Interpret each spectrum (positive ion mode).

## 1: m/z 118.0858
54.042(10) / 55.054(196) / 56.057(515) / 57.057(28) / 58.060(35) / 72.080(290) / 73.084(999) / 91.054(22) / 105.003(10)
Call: Composition C5H12NO2+; not identified further. Some main peaks are unassigned, so the spectrum may be mixed. RT = 92 s

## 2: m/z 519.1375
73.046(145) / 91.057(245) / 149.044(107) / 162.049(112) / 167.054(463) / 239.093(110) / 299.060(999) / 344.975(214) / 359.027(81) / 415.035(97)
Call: Likely siloxane background ion. RT = 92 s

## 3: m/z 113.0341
53.002(24) / 56.964(57) / 67.054(52) / 68.013(55) C3H2NO+ (CH3NO lost) / 70.028(999) C3H4NO+ (HNCO lost) / 70.065(27) / 71.049(23) / 95.023(74) C4H3N2O+ (H2O lost) / 96.007(607) C4H2NO2+ (NH3 lost) / 113.034(773) precursor
Call: [M+H]+ of C4H4N2O2; best candidate, uncertain: Uracil, O=c1cc[nH]c(=O)[nH]1. Likely class: Diazines. RT = 91 s.
Chance of each structure for C4H4N2O2 [M+H]+: Uracil, O=c1cc[nH]c(=O)[nH]1 (61%); not listed (39%)

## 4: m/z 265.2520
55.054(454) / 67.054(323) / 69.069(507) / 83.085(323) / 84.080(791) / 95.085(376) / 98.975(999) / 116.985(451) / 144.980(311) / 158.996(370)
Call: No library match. No confident formula. Low-mass fragments fit 95.085 C7H11+, 83.085 C6H11+, 69.069 C5H9+, 67.054 C5H7+, 55.054 C4H7+. RT = 93 s

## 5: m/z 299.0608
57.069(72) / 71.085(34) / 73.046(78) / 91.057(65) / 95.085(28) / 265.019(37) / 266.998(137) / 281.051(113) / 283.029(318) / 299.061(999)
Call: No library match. No confident formula. Low-mass fragments fit 95.085 C7H11+, 71.085 C5H11+, 57.069 C4H9+. RT = 92 s

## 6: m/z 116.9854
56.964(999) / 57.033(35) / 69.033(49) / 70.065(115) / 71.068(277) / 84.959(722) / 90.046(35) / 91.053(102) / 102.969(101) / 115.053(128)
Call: Likely inorganic or metal-containing ion. RT = 91 s

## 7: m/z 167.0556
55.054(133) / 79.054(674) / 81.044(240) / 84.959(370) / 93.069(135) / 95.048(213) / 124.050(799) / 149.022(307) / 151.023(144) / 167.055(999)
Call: Ion C6H7N4O2+, likely [M+H]+ of C6H6N4O2; structure open. RT = 92 s

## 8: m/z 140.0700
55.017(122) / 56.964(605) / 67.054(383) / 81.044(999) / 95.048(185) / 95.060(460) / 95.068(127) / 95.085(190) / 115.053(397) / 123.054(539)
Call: Best ion formula, uncertain: C7H10NO2+. A better scan would help confirm this. Some main peaks are unassigned, so the spectrum may be mixed. RT = 92 s

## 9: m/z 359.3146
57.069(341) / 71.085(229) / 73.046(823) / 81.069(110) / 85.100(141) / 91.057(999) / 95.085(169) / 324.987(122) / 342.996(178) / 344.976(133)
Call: Composition C21H43O4+; not identified further. Some main peaks are unassigned, so the spectrum may be mixed. RT = 91 s

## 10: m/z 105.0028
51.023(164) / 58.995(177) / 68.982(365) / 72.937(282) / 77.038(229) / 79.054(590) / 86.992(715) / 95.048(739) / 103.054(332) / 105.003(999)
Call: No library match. No confident formula. Mass differences fit H2O to 86.992, 2 H2O to 68.982. RT = 90 s

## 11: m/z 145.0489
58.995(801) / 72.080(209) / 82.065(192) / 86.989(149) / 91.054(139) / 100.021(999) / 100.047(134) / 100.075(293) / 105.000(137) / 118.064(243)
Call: Best ion formula, uncertain: C6H9O4+. A better scan would help confirm this. Some main peaks are unassigned, so the spectrum may be mixed. RT = 91 s

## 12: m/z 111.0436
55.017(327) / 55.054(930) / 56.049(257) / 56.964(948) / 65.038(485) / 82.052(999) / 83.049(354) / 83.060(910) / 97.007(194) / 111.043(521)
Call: Ion C6H7O2+, likely [M+H]+ of C6H6O2; structure open. RT = 90 s

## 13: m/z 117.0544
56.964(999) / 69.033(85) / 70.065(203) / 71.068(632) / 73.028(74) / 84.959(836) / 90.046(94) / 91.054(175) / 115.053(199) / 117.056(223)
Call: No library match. No confident formula. Low-mass fragments fit 73.028 C3H5O2+, 69.033 C4H5O+. RT = 94 s

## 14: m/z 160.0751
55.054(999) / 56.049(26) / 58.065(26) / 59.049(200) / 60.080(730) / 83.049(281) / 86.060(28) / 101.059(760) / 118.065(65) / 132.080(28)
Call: Composition C10H10NO+; not identified further. RT = 91 s

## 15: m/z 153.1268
55.054(332) C4H7+ (C6H10O lost) / 56.964(207) / 67.054(134) C5H7+ (C5H10O lost) / 79.054(270) C6H7+ (C4H10O lost) / 83.049(644) C5H7O+ (C5H10 lost) / 84.959(999) / 93.069(152) C7H9+ (C3H8O lost) / 97.064(175) C6H9O+ (C4H8 lost) / 102.970(138) / 110.034(159)
Call: Ion C10H17O+, likely [M+H]+ of C10H16O; structure open. RT = 91 s.
Chance of each structure for C10H16O [M+H]+: 2,4-Decadienal, CCCCCC=CC=CC=O (25%); dec-1-en-4-yn-3-ol, C=CC(O)C#CCCCCC (5%); not listed (70%)

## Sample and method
Sample origin: Homo sapiens
Mass spectrometer: Orbitrap Fusion Lumos
Run details: group: suite 3 material C; extract: cold ethanol protein precipitation; method: C18 HSS T3, positive mode; material: plasma (NIST RM 8231 suite)
Data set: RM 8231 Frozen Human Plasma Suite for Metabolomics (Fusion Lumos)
